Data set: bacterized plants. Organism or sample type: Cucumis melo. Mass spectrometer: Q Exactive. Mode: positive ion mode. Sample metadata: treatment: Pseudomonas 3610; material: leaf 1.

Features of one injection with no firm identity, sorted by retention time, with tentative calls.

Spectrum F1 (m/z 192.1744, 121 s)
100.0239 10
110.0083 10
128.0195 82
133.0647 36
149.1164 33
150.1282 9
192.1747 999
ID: Mass differences fit C3H6 to 150.1282. Small ions: 150.1282 C10H16N+.

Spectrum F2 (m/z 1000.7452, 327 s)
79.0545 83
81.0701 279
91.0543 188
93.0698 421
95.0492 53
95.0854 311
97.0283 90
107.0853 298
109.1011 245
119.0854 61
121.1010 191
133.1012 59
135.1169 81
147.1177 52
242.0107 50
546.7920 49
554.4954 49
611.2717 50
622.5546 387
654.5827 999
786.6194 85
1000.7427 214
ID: Small ions: 135.1169 C10H15+, 133.1012 C10H13+, 121.1010 C9H13+, 119.0854 C9H11+, 109.1011 C8H13+, 107.0853 C8H11+, 97.0283 C5H5O2+, 95.0854 C7H11+, 95.0492 C6H7O+, 93.0698 C7H9+, 91.0543 C7H7+, 81.0701 C6H9+, 79.0545 C6H7+. Often a marker: 91.0543 (benzyl or tropylium); isomers are possible.

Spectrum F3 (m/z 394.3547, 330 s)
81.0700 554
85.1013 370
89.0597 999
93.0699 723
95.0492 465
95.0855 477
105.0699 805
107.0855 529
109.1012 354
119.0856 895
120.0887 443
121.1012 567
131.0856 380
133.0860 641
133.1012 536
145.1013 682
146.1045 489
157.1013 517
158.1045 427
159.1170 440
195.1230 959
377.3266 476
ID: Small ions: 159.1170 C12H15+, 157.1013 C12H13+, 145.1013 C11H13+, 133.1012 C10H13+, 133.0860 C6H13O3+, 131.0856 C10H11+, 121.1012 C9H13+, 119.0856 C9H11+, 109.1012 C8H13+, 107.0855 C8H11+, 105.0699 C8H9+, 95.0855 C7H11+, 95.0492 C6H7O+, 93.0699 C7H9+, 89.0597 C4H9O2+, 85.1013 C6H13+, 81.0700 C6H9+. Often a marker: 133.0860 (polyethylene glycol unit), 89.0597 (polyethylene glycol unit); isomers are possible.
